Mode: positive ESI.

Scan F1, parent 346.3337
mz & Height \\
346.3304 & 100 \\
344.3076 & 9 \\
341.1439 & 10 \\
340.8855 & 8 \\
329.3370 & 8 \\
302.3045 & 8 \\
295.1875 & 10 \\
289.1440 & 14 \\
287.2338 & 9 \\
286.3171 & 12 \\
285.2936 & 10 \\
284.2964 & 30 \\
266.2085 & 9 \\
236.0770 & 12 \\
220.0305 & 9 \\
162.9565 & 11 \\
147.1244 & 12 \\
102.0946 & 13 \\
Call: Best ion formula, uncertain: C20H44NO3+. Elutes at 487 s.

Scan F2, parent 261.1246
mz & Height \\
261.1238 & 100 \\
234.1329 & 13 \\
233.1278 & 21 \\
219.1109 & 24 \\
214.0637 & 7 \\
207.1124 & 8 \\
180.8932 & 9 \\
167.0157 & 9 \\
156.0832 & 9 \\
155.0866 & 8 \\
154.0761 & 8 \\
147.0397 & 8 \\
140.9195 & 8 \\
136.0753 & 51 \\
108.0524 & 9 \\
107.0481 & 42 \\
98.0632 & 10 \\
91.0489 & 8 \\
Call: [M+H]+ of C14H16N2O3; a weak lead is cyclo(tyrosyl-prolyl), O=C1NC(Cc2ccc(O)cc2)C(=O)N2CCCC12 or something close to it. Elutes at 117 s.
Structure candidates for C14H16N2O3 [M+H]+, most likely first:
  0.56 cyclo(tyrosyl-prolyl), O=C1NC(Cc2ccc(O)cc2)C(=O)N2CCCC12
  0.44 other
Annotated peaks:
  261.1238 C14H17N2O3+ precursor
  233.1278 C13H17N2O2+
  219.1109 C12H15N2O2+
  207.1124 C11H15N2O2+
  155.0866 C12H11+
  136.0753 C8H10NO+
  107.0481 C7H7O+
  91.0489 C2H7N2O2+

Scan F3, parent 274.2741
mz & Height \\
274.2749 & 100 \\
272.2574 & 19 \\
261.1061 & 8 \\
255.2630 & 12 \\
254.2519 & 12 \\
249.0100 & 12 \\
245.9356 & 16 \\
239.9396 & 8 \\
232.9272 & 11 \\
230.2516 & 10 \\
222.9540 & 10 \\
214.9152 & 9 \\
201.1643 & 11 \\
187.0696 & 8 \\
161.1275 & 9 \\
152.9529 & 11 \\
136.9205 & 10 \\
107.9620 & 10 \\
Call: Best ion formula, uncertain: C16H36NO2+. This scan alone may not settle the call. Elutes at 444 s.

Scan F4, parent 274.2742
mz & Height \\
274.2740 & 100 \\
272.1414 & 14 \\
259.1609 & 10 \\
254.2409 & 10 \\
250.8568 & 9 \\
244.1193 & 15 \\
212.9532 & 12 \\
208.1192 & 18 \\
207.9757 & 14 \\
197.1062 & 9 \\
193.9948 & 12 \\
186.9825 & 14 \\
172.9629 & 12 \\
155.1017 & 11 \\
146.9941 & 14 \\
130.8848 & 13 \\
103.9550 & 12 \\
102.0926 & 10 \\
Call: Best ion formula, uncertain: C16H36NO2+. This scan alone may not settle the call. Some main peaks are unassigned, so the spectrum may be mixed. Elutes at 452 s.

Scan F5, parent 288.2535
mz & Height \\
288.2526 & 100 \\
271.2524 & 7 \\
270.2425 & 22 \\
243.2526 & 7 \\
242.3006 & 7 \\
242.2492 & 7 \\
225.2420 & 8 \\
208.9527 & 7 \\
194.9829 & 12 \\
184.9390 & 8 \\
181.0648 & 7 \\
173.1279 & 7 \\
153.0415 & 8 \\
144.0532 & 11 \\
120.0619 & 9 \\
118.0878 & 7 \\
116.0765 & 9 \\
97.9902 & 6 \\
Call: Best ion formula, uncertain: C16H34NO3+. Elutes at 428 s.

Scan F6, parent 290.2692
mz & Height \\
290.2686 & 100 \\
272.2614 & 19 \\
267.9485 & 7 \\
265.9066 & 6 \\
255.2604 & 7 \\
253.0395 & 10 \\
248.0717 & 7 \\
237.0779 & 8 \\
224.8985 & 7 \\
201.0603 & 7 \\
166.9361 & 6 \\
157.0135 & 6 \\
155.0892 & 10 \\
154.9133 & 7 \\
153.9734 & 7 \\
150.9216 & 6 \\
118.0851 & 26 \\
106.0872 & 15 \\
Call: Fragments with one fitting formula: 118.0851 C5H12NO2+, 106.0872 C4H12NO2+. Elutes at 343 s.

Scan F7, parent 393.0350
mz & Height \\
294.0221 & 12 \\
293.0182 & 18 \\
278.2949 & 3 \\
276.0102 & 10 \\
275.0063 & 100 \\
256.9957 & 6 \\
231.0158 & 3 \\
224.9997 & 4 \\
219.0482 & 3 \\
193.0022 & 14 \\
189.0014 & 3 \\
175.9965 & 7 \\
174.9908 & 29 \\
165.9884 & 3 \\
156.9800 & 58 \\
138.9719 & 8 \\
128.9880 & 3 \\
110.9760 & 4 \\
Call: Candidate ion formulas, none certain: C10H19O12P2+, score 0.35; C11H13N4O10S+, score 0.10. Elutes at 26 s.

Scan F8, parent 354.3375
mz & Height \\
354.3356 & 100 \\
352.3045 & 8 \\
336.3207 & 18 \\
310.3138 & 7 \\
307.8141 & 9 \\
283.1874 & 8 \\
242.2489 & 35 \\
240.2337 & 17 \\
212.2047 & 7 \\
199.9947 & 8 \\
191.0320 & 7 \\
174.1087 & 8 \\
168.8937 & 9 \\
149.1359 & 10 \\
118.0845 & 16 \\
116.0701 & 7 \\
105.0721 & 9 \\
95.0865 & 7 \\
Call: Best ion formula, uncertain: C22H44NO2+. Elutes at 534 s.

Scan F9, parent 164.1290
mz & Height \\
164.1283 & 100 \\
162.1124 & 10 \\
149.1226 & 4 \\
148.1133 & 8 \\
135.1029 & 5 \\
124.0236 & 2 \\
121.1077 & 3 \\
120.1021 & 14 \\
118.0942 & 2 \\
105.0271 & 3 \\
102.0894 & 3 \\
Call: Best ion formula, uncertain: C7H18NO3+. Elutes at 15 s.

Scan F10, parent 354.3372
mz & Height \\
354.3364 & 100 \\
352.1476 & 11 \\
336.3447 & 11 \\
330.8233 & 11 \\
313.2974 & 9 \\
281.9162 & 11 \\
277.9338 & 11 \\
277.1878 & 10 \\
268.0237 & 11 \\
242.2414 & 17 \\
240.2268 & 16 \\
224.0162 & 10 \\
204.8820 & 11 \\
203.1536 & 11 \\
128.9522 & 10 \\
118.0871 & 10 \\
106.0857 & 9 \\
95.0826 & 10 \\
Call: Best ion formula, uncertain: C22H44NO2+. This scan alone may not settle the call. Some main peaks are unassigned, so the spectrum may be mixed. Elutes at 536 s.

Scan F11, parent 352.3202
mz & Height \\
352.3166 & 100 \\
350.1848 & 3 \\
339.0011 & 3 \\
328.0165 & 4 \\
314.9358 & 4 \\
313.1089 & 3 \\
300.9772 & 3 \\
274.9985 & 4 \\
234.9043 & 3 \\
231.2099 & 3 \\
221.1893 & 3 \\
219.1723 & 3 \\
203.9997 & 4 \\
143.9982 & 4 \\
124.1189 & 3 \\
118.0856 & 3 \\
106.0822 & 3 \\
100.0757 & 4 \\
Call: Best ion formula, uncertain: C20H43NNaO2+. This ion alone may not settle the call. Elutes at 543 s.

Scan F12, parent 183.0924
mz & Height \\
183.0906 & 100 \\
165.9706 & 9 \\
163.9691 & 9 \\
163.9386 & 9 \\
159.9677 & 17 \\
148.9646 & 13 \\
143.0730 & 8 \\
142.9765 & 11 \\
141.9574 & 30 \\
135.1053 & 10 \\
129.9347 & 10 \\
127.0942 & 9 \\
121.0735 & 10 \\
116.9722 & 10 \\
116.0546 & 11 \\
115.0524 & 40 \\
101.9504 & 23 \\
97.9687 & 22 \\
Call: Best ion formula, uncertain: C12H11N2+. Elutes at 204 s.

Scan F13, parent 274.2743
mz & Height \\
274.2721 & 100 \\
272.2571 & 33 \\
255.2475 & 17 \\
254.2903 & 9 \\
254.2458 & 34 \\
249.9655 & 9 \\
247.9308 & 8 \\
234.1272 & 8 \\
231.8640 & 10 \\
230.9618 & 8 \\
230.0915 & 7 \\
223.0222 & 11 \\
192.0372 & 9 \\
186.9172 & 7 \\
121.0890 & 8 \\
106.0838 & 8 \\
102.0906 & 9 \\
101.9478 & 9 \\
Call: Best ion formula, uncertain: C16H36NO2+. Elutes at 442 s.

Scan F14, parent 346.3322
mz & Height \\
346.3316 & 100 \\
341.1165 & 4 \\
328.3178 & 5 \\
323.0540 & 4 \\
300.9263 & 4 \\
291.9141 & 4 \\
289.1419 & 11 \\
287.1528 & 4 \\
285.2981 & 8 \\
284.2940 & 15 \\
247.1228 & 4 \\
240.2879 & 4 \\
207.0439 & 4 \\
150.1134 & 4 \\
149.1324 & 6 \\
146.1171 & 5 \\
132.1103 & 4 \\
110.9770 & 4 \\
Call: Best ion formula, uncertain: C20H44NO3+. Elutes at 489 s.

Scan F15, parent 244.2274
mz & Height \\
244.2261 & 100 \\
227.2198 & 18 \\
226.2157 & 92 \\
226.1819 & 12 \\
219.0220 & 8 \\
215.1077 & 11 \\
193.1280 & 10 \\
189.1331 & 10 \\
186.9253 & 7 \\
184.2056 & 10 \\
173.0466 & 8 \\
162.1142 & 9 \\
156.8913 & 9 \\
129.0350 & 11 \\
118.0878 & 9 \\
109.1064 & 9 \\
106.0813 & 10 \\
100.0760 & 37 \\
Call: Likely formula C14H29NO2 ([M+H]+, ion C14H30NO2+). Elutes at 367 s.
Structure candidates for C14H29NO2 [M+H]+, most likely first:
  0.06 4-hydroxy-N-nonylpentanamide, CCCCCCCCCNC(=O)CCC(C)O
  0.05 CCCCCCC(O)CCCN1CCOCC1 (in silico)
  0.89 other
Annotated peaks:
  244.2261 C14H30NO2+ precursor
  226.2157 C14H28NO+
  184.2056 C12H26N+
  118.0878 C5H12NO2+
  100.0760 C5H10NO+

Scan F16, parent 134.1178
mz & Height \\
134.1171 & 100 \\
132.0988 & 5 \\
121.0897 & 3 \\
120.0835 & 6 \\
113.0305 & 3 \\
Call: Best ion formula, uncertain: C6H16NO2+. Elutes at 15 s.

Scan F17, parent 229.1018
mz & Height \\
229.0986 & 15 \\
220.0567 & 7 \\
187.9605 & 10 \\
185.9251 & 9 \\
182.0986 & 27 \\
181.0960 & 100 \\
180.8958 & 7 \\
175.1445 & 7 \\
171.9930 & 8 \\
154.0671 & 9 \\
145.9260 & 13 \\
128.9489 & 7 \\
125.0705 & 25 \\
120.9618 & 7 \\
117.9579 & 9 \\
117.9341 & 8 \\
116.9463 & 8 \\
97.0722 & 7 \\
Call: [M+H]+ of C10H16N2O2S; a weak lead is cyclo(methionylpropyl), CSCCC1NC(=O)C2CCCN2C1=O or something close to it. This scan alone may not settle the call. Elutes at 159 s.
Structure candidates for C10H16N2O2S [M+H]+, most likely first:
  0.55 cyclo(methionylpropyl), CSCCC1NC(=O)C2CCCN2C1=O
  0.45 other
Annotated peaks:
  229.0986 C10H17N2O2S+ precursor
  181.0960 C9H13N2O2+
  154.0671 C8H12NS+
  125.0705 C6H9N2O+

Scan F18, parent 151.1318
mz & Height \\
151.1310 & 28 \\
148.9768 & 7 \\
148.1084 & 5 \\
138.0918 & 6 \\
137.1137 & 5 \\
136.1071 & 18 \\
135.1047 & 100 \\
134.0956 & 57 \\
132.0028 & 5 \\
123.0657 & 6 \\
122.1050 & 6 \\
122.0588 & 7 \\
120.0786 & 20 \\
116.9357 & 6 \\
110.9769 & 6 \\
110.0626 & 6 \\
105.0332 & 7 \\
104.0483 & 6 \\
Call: Best ion formula, uncertain: C10H16N+. What was isolated is the M+1 isotope of that ion. Elutes at 272 s.

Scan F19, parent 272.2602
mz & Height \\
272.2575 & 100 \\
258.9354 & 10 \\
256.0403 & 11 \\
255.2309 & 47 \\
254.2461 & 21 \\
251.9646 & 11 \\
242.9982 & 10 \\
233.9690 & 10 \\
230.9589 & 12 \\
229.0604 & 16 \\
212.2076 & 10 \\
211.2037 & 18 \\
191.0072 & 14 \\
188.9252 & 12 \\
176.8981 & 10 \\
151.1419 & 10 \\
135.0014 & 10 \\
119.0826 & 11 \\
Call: The ion is C16H34NO2+. Elutes at 564 s.

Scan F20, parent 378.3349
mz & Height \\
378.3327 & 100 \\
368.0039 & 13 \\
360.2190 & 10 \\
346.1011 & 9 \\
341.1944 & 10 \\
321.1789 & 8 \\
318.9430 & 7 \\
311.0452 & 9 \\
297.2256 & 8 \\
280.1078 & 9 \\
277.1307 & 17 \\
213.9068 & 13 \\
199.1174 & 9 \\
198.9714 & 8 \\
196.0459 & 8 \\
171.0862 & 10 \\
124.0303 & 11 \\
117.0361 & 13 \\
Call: Best ion formula, uncertain: C22H45NNaO2+. This ion alone may not settle the call. Elutes at 561 s.

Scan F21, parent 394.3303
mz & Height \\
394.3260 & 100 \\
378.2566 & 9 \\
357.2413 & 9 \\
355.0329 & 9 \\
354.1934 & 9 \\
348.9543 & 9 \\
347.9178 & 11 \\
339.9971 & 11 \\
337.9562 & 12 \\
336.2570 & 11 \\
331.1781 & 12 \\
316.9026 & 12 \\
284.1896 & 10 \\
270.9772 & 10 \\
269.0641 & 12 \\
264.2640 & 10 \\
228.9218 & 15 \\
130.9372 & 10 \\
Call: Best ion formula, uncertain: C22H45NNaO3+. This ion alone may not settle the call. Elutes at 567 s.

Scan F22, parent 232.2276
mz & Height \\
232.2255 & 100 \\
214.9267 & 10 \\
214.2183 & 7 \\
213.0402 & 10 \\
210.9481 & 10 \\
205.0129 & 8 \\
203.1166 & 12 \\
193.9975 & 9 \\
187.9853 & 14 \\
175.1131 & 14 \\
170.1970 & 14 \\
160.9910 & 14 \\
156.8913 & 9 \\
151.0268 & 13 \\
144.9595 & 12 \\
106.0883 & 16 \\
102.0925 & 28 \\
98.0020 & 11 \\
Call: Best ion formula, uncertain: C13H30NO2+. Elutes at 315 s.

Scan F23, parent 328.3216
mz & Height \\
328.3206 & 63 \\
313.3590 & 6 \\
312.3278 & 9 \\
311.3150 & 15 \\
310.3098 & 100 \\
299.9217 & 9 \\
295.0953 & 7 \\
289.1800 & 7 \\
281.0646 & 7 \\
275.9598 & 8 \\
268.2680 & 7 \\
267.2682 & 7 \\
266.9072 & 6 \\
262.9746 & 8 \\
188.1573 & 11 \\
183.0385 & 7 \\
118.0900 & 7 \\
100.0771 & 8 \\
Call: Best ion formula, uncertain: C20H42NO2+. Elutes at 561 s.
Structure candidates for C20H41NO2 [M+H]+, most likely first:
  0.06 6-(tetradecylamino)hexanoic acid, CCCCCCCCCCCCCCNCCCCCC(=O)O
  0.04 N-(18-hydroxyoctadecyl)acetamide, CC(=O)NCCCCCCCCCCCCCCCCCCO
  0.90 other
Annotated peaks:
  328.3206 C20H42NO2+ precursor
  310.3098 C20H40NO+
  267.2682 C18H35O+
  100.0771 C5H10NO+

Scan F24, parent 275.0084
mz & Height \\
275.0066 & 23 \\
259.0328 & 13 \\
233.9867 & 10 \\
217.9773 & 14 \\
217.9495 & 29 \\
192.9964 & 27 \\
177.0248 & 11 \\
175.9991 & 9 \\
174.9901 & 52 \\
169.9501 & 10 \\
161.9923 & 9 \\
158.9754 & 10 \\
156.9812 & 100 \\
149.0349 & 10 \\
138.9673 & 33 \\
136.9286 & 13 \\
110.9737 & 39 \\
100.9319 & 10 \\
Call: Reads as metal adduct ion. This scan alone may not settle the call. Elutes at 26 s.

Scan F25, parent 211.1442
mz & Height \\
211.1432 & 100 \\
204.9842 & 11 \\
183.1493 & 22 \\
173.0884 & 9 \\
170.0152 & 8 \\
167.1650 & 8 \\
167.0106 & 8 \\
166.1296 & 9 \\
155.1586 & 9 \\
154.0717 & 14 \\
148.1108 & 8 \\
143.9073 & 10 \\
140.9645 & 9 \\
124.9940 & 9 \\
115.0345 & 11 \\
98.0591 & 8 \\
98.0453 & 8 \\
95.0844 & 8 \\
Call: Best ion formula, uncertain: C11H19N2O2+. Elutes at 184 s.

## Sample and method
Source given for the study: mixed oral bacterial isolates
Acquired on: maXis
Sample metadata: material: biofilm extract
Study: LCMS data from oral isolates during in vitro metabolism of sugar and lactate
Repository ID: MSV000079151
